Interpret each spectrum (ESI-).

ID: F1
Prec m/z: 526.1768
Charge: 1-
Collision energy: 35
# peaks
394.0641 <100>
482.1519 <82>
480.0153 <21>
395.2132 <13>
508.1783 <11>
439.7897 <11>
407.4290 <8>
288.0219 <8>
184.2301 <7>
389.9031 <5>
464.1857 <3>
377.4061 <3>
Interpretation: Tentative formulas, best first: C20H32NO15- 0.81. Under C20H32NO15-: fragments: 482.1519 C18H28NO14-, 394.0641 C13H16NO13-, 288.0219 C6H10NO12-. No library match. RT 1369 s.

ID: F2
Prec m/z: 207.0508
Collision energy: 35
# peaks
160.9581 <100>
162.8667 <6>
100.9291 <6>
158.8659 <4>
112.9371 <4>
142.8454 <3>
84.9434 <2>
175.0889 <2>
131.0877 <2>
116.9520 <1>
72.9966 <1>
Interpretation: Best ion formula, uncertain: C7H11O7-. Another ion of the same compound would help confirm this. Some main peaks are unassigned, so the spectrum may be mixed. The spectrum may be mixed. RT 1369 s.

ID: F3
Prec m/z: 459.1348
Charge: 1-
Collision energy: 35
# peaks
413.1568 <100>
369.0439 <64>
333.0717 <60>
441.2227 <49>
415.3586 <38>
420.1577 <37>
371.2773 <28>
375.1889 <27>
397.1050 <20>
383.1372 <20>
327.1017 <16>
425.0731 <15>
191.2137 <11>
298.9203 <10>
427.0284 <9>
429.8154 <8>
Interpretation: Tentative formulas, best first: C22H24FN4O2S2- 0.09. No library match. RT 1374 s.

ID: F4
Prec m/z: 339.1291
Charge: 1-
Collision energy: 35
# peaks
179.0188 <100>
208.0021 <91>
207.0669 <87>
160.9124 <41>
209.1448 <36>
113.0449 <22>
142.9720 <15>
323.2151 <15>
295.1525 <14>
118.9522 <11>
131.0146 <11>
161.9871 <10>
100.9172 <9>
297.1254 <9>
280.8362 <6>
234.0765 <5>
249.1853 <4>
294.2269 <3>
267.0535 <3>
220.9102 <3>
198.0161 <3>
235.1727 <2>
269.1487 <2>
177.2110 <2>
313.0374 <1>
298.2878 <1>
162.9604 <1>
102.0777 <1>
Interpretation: Best ion formula, uncertain: C13H23O10-. Some main peaks are unassigned, so the spectrum may be mixed. RT 1375 s.

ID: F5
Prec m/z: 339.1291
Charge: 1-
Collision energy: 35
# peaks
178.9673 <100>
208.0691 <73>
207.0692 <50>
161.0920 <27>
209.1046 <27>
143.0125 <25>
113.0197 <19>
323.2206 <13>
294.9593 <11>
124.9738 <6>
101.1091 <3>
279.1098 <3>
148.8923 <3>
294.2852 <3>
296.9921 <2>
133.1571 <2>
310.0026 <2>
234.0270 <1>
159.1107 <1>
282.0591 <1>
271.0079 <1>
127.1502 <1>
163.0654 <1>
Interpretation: The ion is C13H23O10-. A better scan would help confirm this. Some main peaks are unassigned, so the spectrum may be mixed. RT 1378 s.

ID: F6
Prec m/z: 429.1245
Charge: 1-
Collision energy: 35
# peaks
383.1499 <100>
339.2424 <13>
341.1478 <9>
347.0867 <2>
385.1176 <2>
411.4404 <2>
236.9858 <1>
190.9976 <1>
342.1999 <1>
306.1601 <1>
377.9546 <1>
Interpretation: Tentative formulas, best first: C23H20F3N2OS- 0.65. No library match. RT 1385 s.

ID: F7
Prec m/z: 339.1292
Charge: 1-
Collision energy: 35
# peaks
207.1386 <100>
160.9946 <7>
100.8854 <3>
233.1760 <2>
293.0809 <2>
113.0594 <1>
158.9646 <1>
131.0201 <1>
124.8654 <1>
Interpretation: The ion is C13H23O10-. A better scan would help confirm this. Some main peaks are unassigned, so the spectrum may be mixed. RT 1397 s.

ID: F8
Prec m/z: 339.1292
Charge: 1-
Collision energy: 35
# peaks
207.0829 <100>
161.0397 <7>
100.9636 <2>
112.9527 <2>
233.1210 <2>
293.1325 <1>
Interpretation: The ion is C13H23O10-. A better scan would help confirm this. Some main peaks are unassigned, so the spectrum may be mixed. RT 1400 s.

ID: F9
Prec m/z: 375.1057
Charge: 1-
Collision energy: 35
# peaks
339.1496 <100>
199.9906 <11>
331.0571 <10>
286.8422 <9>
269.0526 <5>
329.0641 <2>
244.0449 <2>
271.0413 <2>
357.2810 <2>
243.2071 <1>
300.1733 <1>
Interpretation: Best ion formula, uncertain: C13H24ClO10-. Another ion of the same compound would help confirm this. Some main peaks are unassigned, so the spectrum may be mixed. RT 1400 s.

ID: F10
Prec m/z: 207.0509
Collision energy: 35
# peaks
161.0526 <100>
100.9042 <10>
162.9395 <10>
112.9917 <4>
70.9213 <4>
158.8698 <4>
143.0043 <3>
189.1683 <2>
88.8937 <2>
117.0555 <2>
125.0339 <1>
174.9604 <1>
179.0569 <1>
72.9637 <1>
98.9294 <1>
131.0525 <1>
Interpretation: The ion is C7H11O7-. Another ion of the same compound would help confirm this. Some main peaks are unassigned, so the spectrum may be mixed. RT 1403 s.

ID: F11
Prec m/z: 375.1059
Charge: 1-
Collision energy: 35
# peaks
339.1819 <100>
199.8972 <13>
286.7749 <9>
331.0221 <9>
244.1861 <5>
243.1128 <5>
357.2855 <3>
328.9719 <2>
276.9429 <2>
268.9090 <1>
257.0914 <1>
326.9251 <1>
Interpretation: Best ion formula, uncertain: C13H24ClO10-. Another ion of the same compound would help confirm this. Some main peaks are unassigned, so the spectrum may be mixed. RT 1403 s.

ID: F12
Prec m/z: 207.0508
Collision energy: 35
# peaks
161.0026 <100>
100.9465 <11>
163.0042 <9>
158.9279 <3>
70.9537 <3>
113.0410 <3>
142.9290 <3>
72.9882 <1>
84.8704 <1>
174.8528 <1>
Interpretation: Best ion formula, uncertain: C7H11O7-. Some main peaks are unassigned, so the spectrum may be mixed. The spectrum may be mixed. RT 1405 s.

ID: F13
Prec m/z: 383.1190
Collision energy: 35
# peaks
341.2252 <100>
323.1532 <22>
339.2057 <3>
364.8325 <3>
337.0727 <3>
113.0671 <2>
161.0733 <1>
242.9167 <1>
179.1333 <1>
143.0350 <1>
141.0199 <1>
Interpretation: Best ion formula, uncertain: C14H23O12-. Another ion of the same compound would help confirm this. Some main peaks are unassigned, so the spectrum may be mixed. RT 1411 s.

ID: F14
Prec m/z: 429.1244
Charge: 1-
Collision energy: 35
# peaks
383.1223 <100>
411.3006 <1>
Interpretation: Best ion formula, uncertain: C15H25O14-. A better scan would help confirm this. RT 1423 s.

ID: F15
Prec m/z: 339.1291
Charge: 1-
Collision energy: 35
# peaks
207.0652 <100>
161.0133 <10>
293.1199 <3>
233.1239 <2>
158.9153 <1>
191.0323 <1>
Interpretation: The ion is C13H23O10-. A better scan would help confirm this. RT 1436 s.

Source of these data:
Listed for the study as a whole: Petroselinum crispum, blank sample
Acquired on: LTQ-FT (Thermo Fisher Scientific)
Run details: tissue: root; organism: Petroselinum crispum; treatment: cultivation shelf grown, 34S labeled; cultivar: Paramount
Study: LC-MS analysis of parsley
Repository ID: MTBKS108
